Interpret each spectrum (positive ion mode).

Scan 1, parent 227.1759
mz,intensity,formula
69.0707,29,
86.0972,999,C5H12N+
98.0971,20,
98.9762,20,
114.0919,104,C6H12NO+
154.1594,260,C10H20N+ loss of C2H3NO2
182.1545,202,C11H20NO+ loss of CH3NO
199.1810,250,C11H23N2O+ loss of CO
227.1760,717,precursor
Call: Tentatively Cyclo(L-leucyl-leucyl), CC(C)CC1NC(=O)C(CC(C)C)NC1=O or a related isomer (C12H22N2O2, [M+H]+). Class: Carboxylic acids and derivatives. Estimated probability 0.51. Observed at 612 s.
Candidates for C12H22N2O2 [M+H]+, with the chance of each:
  Cyclo(L-leucyl-leucyl), CC(C)CC1NC(=O)C(CC(C)C)NC1=O (0.51)
  Cyclo-(Leu-Ile), CCC(C)C1N=C(O)C(CC(C)C)N=C1O (0.04)
  not listed (0.45)

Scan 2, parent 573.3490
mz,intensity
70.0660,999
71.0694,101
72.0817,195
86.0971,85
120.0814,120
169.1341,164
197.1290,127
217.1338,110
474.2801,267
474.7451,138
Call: C30H46N5O6+; most likely C30H45N5O6 as [M+H]+. No structure assigned. The selected precursor is its M+1 isotope peak. Estimated probability 0.74. Observed at 594 s.

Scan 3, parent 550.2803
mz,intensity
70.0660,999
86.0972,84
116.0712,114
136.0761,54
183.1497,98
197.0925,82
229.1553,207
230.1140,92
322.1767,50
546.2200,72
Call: Fragments with one fitting formula: 136.0761 C8H10NO+, 116.0712 C5H10NO2+, 86.0972 C5H12N+. No formula scored well. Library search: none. Observed at 651 s.

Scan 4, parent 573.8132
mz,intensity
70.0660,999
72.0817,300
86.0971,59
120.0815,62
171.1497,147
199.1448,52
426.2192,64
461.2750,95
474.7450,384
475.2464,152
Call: Fragments with one fitting formula: 171.1497 C9H19N2O+, 120.0815 C8H10N+, 86.0971 C5H12N+. No formula scored well. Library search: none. Observed at 613 s.

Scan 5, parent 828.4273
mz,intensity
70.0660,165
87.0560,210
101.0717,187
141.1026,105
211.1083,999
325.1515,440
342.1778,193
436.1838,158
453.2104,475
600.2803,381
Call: Fragments with one fitting formula: 141.1026 C7H13N2O+, 101.0717 C4H9N2O+, 87.0560 C3H7N2O+. No formula scored well. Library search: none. Observed at 685 s.

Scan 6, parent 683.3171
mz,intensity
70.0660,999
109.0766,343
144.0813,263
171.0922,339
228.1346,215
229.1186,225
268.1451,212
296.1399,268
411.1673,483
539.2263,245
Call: Fragments with one fitting formula: 171.0922 C11H11N2+, 144.0813 C10H10N+, 109.0766 C6H9N2+. No formula scored well. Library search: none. Observed at 645 s.

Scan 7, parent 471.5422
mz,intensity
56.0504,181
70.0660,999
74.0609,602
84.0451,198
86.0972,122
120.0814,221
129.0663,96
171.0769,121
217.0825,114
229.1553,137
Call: Fragments with one fitting formula: 171.0769 C7H11N2O3+, 129.0663 C5H9N2O2+, 120.0814 C8H10N+, 86.0972 C5H12N+, 84.0451 C4H6NO+. Often a marker: 120.0814 (phenylalanine immonium), 84.0451 (glutamate or glutamine fragment); isomers are possible. No formula scored well. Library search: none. Observed at 631 s.

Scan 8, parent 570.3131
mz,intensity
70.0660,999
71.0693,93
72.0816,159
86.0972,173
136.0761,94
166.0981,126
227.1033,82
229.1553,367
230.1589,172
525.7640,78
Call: Ion formula probably C29H41N6O6+. The selected precursor is its M+1 isotope peak. Estimated probability 0.78. Observed at 664 s.

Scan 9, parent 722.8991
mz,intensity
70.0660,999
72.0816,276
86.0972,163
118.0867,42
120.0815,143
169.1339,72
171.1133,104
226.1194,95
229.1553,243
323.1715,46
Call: Fragments with one fitting formula: 171.1133 C8H15N2O2+, 169.1339 C9H17N2O+, 120.0815 C8H10N+, 86.0972 C5H12N+. Often a marker: 86.0972 (leucine or isoleucine immonium); isomers are possible. No formula scored well. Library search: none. Observed at 702 s.

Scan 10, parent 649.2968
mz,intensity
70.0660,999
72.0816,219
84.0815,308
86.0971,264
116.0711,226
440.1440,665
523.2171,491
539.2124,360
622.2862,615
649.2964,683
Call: Mass differences fit HCN to 622.2862. Fragments with one fitting formula: 116.0711 C5H10NO2+, 86.0971 C5H12N+, 84.0815 C5H10N+. Often a marker: 86.0971 (leucine or isoleucine immonium), 84.0815 (lysine or pipecolate immonium); isomers are possible. No formula scored well. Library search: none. Observed at 699 s.

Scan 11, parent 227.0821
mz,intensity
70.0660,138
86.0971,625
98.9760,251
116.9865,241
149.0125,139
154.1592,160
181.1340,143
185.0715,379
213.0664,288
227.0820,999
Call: Ion formula probably C13H11N2O2+. Observed at 664 s.

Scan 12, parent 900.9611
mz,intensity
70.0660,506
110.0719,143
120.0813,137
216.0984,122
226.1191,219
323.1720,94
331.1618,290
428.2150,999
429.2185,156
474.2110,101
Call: Fragments with one fitting formula: 120.0813 C8H10N+, 110.0719 C5H8N3+. No formula scored well. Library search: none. Observed at 587 s.

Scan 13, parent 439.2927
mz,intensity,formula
70.0660,999,C4H8N+
86.0972,207,C5H12N+
109.0767,215,C6H9N2+
116.0713,100,C5H10NO2+
127.0872,74,C6H11N2O+
155.0819,116,C7H11N2O2+
183.1499,250,C10H19N2O+
211.1446,193,C11H19N2O2+
229.1551,120,C11H21N2O3+
230.1142,224,C9H16N3O4+
Call: C22H39N4O5+; most likely C22H38N4O5 as [M+H]+. No structure assigned. Estimated probability 0.71. Observed at 657 s.

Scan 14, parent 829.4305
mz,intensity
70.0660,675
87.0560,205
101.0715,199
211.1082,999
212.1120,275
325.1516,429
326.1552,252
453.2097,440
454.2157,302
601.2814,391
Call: Fragments with one fitting formula: 101.0715 C4H9N2O+, 87.0560 C3H7N2O+. No formula scored well. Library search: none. Observed at 686 s.

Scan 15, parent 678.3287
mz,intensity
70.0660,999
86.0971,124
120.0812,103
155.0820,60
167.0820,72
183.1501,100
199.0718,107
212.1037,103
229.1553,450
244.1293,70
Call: Fragments with one fitting formula: 167.0820 C8H11N2O2+, 155.0820 C7H11N2O2+, 120.0812 C8H10N+, 86.0971 C5H12N+. No formula scored well. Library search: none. Observed at 655 s.

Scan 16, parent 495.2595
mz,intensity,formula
70.0660,999,C4H8N+
72.0816,154,C4H10N+
86.0972,123,C5H12N+
116.0712,164,C5H10NO2+
120.0812,122,C8H10N+
136.0761,150,C8H10NO+
183.1495,115,C10H19N2O+
229.1552,198,C11H21N2O3+
382.1743,615,C19H25N3NaO4+
495.2589,760,precursor
Call: C25H36N4NaO5+; most likely C25H36N4O5 as [M+Na]+. No structure assigned. This ion alone may not settle the call. Estimated probability 0.79. Observed at 630 s.

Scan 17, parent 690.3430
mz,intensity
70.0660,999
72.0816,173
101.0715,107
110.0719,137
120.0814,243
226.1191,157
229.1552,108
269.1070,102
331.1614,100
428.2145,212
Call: Fragments with one fitting formula: 120.0814 C8H10N+, 110.0719 C5H8N3+, 101.0715 C4H9N2O+. Often a marker: 120.0814 (phenylalanine immonium); isomers are possible. No formula scored well. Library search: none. Observed at 650 s.

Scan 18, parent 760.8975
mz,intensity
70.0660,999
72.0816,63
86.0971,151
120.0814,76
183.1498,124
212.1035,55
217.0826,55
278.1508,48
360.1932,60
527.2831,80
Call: Fragments with one fitting formula: 120.0814 C8H10N+, 86.0971 C5H12N+. Often a marker: 86.0971 (leucine or isoleucine immonium); isomers are possible. No formula scored well. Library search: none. Observed at 709 s.

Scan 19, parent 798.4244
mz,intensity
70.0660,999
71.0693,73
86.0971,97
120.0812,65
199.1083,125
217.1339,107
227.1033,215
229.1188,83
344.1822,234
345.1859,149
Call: Fragments with one fitting formula: 120.0812 C8H10N+, 86.0971 C5H12N+. No formula scored well. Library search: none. Observed at 706 s.

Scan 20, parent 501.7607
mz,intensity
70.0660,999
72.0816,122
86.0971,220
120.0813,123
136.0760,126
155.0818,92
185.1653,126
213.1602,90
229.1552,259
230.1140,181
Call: Fragments with one fitting formula: 155.0818 C7H11N2O2+, 136.0760 C8H10NO+, 120.0813 C8H10N+, 86.0971 C5H12N+. Often a marker: 86.0971 (leucine or isoleucine immonium); isomers are possible. No formula scored well. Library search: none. Observed at 659 s.

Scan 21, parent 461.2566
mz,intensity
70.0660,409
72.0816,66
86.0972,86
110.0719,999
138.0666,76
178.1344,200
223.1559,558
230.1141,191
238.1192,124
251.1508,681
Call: Fragments with one fitting formula: 138.0666 C6H8N3O+, 110.0719 C5H8N3+, 86.0972 C5H12N+. Often a marker: 110.0719 (histidine immonium); isomers are possible. No formula scored well. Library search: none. Observed at 572 s.

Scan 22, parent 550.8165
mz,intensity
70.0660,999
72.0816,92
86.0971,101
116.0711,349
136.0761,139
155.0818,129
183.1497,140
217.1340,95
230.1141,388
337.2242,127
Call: Fragments with one fitting formula: 155.0818 C7H11N2O2+, 136.0761 C8H10NO+, 116.0711 C5H10NO2+, 86.0971 C5H12N+. No formula scored well. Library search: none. Observed at 673 s.

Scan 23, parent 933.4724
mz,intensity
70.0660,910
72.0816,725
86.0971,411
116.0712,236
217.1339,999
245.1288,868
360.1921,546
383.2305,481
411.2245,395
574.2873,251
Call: Fragments with one fitting formula: 116.0712 C5H10NO2+, 86.0971 C5H12N+. Often a marker: 86.0971 (leucine or isoleucine immonium); isomers are possible. No formula scored well. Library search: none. Observed at 707 s.

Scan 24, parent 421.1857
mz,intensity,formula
70.0659,314,C4H8N+
84.0815,214,C5H10N+
132.0812,104,C9H10N+
201.1393,158,C13H17N2+
229.1341,107,C14H17N2O+
257.1288,81,C15H17N2O2+
297.1215,864,C15H18N2NaO3+
311.1008,219,C15H16N2NaO4+
394.1745,999,C20H25N3NaO4+ loss of HCN
421.1857,452,precursor
Call: Ion formula probably C21H26N4NaO4+. Estimated probability 0.63. Observed at 631 s.

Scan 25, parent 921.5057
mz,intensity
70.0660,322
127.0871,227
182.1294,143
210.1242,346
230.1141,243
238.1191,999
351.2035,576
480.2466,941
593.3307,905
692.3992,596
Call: Fragments with one fitting formula: 127.0871 C6H11N2O+. No formula scored well. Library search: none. Observed at 573 s.

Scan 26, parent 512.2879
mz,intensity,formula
70.0660,999,C4H8N+
86.0972,159,C5H12N+
109.0766,356,C6H9N2+
153.0661,129,C7H9N2O2+
201.1391,173,C13H17N2+
229.1553,749,C11H21N2O3+
249.1242,635,C13H17N2O3+
257.1288,123,C15H17N2O2+
269.1292,157,C16H17N2O2+
310.1918,135,C19H24N3O+
Call: C27H38N5O5+; most likely C27H37N5O5 as [M+H]+. No structure assigned. Estimated probability 0.90. Observed at 717 s.

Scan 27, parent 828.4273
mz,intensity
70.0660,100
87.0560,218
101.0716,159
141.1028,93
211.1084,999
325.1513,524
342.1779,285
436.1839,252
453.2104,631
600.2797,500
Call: Fragments with one fitting formula: 141.1028 C7H13N2O+, 101.0716 C4H9N2O+, 87.0560 C3H7N2O+. No formula scored well. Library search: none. Observed at 651 s.

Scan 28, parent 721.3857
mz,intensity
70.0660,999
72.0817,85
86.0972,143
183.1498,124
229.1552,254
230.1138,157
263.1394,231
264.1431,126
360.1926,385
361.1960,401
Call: Ion formula probably C35H54N5O11+. The selected precursor is its M+1 isotope peak. Estimated probability 0.72. Observed at 689 s.

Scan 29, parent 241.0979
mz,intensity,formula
57.0709,24,
70.0661,24,C4H8N+
98.9759,23,
195.0004,29,
211.0873,270,C13H11N2O+ loss of CH2O
213.0931,18,
223.0502,22,
223.0869,229,C14H11N2O+ loss of H2O
226.0739,40,C13H10N2O2+•
241.0978,999,precursor
Call: C14H13N2O2+; most likely C14H12N2O2 as [M+H]+. No structure assigned. Estimated probability 0.70. Observed at 674 s.

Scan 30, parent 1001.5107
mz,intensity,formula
70.0660,598,C4H8N+
155.0819,390,C7H11N2O2+
183.1498,502,C10H19N2O+
230.1141,529,C9H16N3O4+
252.1349,240,C12H18N3O3+
337.2242,753,
365.2192,422,
594.3261,445,
772.4038,189,
1001.5107,999,precursor
Call: Tentatively CCC(C)C(NC(=O)C1CCCN1C(=O)CNC(=O)C1CCCN1C(=O)C(Cc1ccccc1)NC(=O)C1CCCN1C(=O)C(N)Cc1ccc(O)cc1)C(=O)N1CCCC1C(=O)NC(CC(N)=O)C(=O)O or a related isomer (C50H68N10O12, [M+H]+). Estimated probability 0.51. Observed at 635 s.
Candidates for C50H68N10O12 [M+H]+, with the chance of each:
  CCC(C)C(NC(=O)C1CCCN1C(=O)CNC(=O)C1CCCN1C(=O)C(Cc1ccccc1)NC(=O)C1CCCN1C(=O)C(N)Cc1ccc(O)cc1)C(=O)N1CCCC1C(=O)NC(CC(N)=O)C(=O)O (0.39)
  not listed (0.61)

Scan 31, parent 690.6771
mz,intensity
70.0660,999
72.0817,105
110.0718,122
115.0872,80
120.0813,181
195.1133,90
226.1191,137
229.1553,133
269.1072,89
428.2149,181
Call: Fragments with one fitting formula: 120.0813 C8H10N+, 115.0872 C5H11N2O+, 110.0718 C5H8N3+. Often a marker: 120.0813 (phenylalanine immonium); isomers are possible. No formula scored well. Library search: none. Observed at 644 s.

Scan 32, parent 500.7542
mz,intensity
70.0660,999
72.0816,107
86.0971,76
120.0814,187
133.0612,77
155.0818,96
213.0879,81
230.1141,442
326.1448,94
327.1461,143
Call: Fragments with one fitting formula: 155.0818 C7H11N2O2+, 120.0814 C8H10N+, 86.0971 C5H12N+. Often a marker: 120.0814 (phenylalanine immonium); isomers are possible. No formula scored well. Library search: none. Observed at 647 s.

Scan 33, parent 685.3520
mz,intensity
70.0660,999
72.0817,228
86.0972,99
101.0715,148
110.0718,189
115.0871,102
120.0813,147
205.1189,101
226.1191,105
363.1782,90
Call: Fragments with one fitting formula: 120.0813 C8H10N+, 115.0871 C5H11N2O+, 110.0718 C5H8N3+, 101.0715 C4H9N2O+, 86.0972 C5H12N+. Often a marker: 110.0718 (histidine immonium); isomers are possible. No formula scored well. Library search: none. Observed at 600 s.

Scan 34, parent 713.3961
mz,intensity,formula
70.0660,999,C4H8N+
86.0972,332,C5H12N+
120.0813,130,C8H10N+
211.1082,196,C10H15N2O3+
415.2687,183,
461.2735,126,C19H37N6O7+
558.3279,268,
641.3651,136,C31H50N6NaO7+ loss of C2H4N2O
686.3864,590,C32H53N7NaO8+ loss of HCN
713.3970,587,precursor
Call: Ion formula probably C33H54N8NaO8+. Estimated probability 0.69. Observed at 667 s.

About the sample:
Organism: Pseudomonas frederiksbergensis
Instrument: Q Exactive
Preparation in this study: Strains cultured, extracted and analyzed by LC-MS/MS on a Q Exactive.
Strain: OS210
Title: Tiny Earth JGI strains Batch 1
Repository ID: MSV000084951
